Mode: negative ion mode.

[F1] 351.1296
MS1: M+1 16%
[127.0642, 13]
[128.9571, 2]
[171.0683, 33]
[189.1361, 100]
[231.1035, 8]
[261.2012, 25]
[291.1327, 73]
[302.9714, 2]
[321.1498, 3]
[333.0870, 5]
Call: Tentative composition C14H23O10-. A better scan would help confirm this. Some main peaks are unassigned, so the spectrum may be mixed. Retention time: 1804 s. Collision energy 35.

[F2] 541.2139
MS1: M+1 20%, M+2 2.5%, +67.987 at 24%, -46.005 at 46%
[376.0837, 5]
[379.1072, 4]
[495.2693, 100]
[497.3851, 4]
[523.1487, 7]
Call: Tentative composition C22H37O15-. A better scan would help confirm this. Some main peaks are unassigned, so the spectrum may be mixed. Retention time: 1796 s. Collision energy 35.

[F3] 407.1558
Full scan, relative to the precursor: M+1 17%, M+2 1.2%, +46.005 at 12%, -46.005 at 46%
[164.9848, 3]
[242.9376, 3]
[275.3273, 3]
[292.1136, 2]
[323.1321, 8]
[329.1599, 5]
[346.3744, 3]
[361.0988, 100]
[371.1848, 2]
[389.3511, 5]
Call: Tentative composition C17H27O11-. A better scan would help confirm this. Some main peaks are unassigned, so the spectrum may be mixed. Retention time: 1790 s. Collision energy 35.

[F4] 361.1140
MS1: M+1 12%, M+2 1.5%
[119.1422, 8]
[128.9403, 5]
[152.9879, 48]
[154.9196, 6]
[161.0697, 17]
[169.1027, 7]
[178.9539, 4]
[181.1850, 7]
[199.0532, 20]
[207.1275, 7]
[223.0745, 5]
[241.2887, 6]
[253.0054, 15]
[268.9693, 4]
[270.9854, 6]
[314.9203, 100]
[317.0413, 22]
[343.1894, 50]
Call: Composition C15H21O10-; not identified further. A better scan would help confirm this. Some main peaks are unassigned, so the spectrum may be mixed. Retention time: 1805 s. Collision energy 35.

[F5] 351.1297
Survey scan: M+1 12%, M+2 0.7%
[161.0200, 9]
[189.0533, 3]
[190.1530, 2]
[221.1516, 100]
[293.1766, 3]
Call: Composition C14H23O10-; not identified further. A better scan would help confirm this. Some main peaks are unassigned, so the spectrum may be mixed. Retention time: 1809 s. Collision energy 35.

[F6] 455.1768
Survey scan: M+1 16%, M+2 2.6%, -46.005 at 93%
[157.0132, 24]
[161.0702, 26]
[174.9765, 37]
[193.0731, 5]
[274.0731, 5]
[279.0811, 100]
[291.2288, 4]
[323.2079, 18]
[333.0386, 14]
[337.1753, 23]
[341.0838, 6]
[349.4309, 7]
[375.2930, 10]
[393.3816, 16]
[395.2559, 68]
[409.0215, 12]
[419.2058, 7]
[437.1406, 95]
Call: Tentative composition C18H31O13-. This ion alone may not settle the call. Some main peaks are unassigned, so the spectrum may be mixed. Retention time: 1788 s. Collision energy 35.

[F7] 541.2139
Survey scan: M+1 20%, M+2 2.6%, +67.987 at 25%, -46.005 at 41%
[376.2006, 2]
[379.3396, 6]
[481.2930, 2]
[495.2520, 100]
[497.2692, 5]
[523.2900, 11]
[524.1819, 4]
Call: Tentative composition C22H37O15-. A better scan would help confirm this. Some main peaks are unassigned, so the spectrum may be mixed. Retention time: 1798 s. Collision energy 35.

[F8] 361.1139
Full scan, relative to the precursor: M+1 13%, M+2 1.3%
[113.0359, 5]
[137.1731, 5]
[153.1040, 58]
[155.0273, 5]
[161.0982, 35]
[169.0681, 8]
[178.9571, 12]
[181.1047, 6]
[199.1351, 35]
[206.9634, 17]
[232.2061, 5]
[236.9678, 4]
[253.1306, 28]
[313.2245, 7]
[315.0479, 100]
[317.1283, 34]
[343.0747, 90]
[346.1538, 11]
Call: Composition C15H21O10-; not identified further. A better scan would help confirm this. Some main peaks are unassigned, so the spectrum may be mixed. Retention time: 1803 s. Collision energy 35.

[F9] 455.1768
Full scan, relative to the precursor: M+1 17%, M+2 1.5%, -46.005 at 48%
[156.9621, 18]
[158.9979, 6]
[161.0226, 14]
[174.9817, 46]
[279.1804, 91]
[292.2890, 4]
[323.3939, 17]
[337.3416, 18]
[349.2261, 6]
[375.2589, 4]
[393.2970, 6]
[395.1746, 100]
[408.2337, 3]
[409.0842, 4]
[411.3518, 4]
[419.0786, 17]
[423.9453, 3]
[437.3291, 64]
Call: Tentative composition C18H31O13-. This ion alone may not settle the call. Retention time: 1793 s. Collision energy 35.

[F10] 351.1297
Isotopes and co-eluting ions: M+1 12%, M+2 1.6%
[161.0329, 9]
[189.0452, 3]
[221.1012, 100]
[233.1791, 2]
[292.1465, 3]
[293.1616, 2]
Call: Composition C14H23O10-; not identified further. A better scan would help confirm this. Retention time: 1813 s. Collision energy 35.

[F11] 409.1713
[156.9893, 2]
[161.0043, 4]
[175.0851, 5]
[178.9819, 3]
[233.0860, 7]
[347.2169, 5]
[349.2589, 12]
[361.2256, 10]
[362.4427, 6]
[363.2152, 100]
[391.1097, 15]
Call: Tentative composition C17H29O11-. A better scan would help confirm this. Some main peaks are unassigned, so the spectrum may be mixed. The spectrum may be mixed. Retention time: 1786 s. Collision energy 35.

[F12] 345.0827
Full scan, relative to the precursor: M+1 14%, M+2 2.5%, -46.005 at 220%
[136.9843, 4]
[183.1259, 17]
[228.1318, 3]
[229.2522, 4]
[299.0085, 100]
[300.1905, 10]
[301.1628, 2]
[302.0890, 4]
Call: Tentative composition C14H17O10-. This ion alone may not settle the call. Some main peaks are unassigned, so the spectrum may be mixed. Retention time: 1785 s. Collision energy 35.

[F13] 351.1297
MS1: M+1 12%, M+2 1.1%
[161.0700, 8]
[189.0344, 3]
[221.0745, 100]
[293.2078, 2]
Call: Composition C14H23O10-; not identified further. A better scan would help confirm this. Some main peaks are unassigned, so the spectrum may be mixed. Retention time: 1811 s. Collision energy 35.

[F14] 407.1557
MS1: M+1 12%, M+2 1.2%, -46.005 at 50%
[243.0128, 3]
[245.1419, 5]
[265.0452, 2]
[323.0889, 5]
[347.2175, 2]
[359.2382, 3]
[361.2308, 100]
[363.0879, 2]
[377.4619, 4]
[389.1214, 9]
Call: Tentative composition C17H27O11-. A better scan would help confirm this. Some main peaks are unassigned, so the spectrum may be mixed. Retention time: 1793 s. Collision energy 35.

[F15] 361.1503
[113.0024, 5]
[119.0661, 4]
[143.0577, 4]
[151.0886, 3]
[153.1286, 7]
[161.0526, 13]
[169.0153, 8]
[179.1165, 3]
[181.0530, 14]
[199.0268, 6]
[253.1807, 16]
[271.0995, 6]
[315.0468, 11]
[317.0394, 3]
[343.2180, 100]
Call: Tentative composition C16H25O9-. This ion alone may not settle the call. Some main peaks are unassigned, so the spectrum may be mixed. The spectrum may be mixed. Retention time: 1796 s. Collision energy 35.

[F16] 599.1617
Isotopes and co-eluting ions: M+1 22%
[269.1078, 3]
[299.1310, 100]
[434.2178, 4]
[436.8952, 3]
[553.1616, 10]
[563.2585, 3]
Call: Tentative composition C26H31O16-. A better scan would help confirm this. Retention time: 1786 s. Collision energy 35.

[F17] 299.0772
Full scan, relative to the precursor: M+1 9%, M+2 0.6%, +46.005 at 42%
[92.9777, 3]
[137.0237, 100] C7H5O3-
[183.0687, 2]
[184.1088, 6]
[255.0921, 3]
[281.0930, 2]
[283.9471, 6]
Call: Tentative composition C13H15O8-. Confidence 0.62. Retention time: 1798 s. Collision energy 35.
Chance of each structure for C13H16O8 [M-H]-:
- glucosyl salicylate, O=C(OC1OC(CO)C(O)C(O)C1O)c1ccccc1O, p=0.08
- 1-(4-Hydroxybenzoyl)glucose, O=C(OC1OC(CO)C(O)C(O)C1O)c1ccc(O)cc1, p=0.03
- O=C(O)c1cccc(OC2OC(CO)C(O)C(O)C2O)c1, p=0.03
- none of these, p=0.86

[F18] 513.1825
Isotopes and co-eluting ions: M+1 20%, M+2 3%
[189.0347, 21]
[231.0619, 3]
[261.0986, 6] C11H17O7-
[291.1485, 29]
[341.1896, 5]
[351.0789, 100] C9H19O14-
[440.2518, 3]
[467.1528, 2]
[495.2728, 3]
Call: C20H33O15-; most likely C20H34O15 as [M-H]-. No structure assigned. A better scan would help confirm this. Confidence 0.83. Retention time: 1819 s. Collision energy 35.

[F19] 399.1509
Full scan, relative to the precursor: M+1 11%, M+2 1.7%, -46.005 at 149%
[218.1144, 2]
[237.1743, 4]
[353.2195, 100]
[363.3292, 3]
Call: Composition C15H27O12-; not identified further. A better scan would help confirm this. Some main peaks are unassigned, so the spectrum may be mixed. Retention time: 1819 s. Collision energy 35.

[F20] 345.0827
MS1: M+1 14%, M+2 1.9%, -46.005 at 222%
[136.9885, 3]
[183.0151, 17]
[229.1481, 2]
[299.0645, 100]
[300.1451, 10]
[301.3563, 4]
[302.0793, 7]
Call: Tentative composition C14H17O10-. This ion alone may not settle the call. Some main peaks are unassigned, so the spectrum may be mixed. Retention time: 1781 s. Collision energy 35.

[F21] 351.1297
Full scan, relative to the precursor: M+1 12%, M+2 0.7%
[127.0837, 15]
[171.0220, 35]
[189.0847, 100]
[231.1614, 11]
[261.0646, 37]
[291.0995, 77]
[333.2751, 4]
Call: Composition C14H23O10-; not identified further. A better scan would help confirm this. Some main peaks are unassigned, so the spectrum may be mixed. Retention time: 1808 s. Collision energy 35.

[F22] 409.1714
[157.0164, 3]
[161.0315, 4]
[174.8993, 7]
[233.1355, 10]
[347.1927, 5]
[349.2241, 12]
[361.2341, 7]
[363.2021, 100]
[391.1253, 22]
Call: Tentative composition C17H29O11-. A better scan would help confirm this. Some main peaks are unassigned, so the spectrum may be mixed. The spectrum may be mixed. Retention time: 1783 s. Collision energy 35.

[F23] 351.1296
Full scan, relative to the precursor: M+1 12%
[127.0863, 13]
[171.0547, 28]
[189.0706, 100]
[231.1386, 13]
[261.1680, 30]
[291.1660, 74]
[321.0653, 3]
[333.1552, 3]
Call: Tentative composition C14H23O10-. A better scan would help confirm this. Some main peaks are unassigned, so the spectrum may be mixed. Retention time: 1807 s. Collision energy 35.

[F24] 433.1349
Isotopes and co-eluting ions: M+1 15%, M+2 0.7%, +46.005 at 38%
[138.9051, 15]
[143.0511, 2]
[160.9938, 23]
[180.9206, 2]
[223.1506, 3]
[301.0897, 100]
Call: Tentative composition C18H25O12-. Some main peaks are unassigned, so the spectrum may be mixed. Retention time: 1810 s. Collision energy 35.

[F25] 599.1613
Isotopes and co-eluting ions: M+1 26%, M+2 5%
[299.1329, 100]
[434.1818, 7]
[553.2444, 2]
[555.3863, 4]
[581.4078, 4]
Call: Tentative composition C26H31O16-. Retention time: 1791 s. Collision energy 35.

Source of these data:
Listed for the study as a whole: Petroselinum crispum, blank sample
Acquired on: LTQ-FT (Thermo Fisher Scientific)
Sample metadata: treatment: greenhouse grown, 34S labeled; tissue: shoot; cultivar: Paramount
Dataset: LC-MS analysis of parsley
Accession: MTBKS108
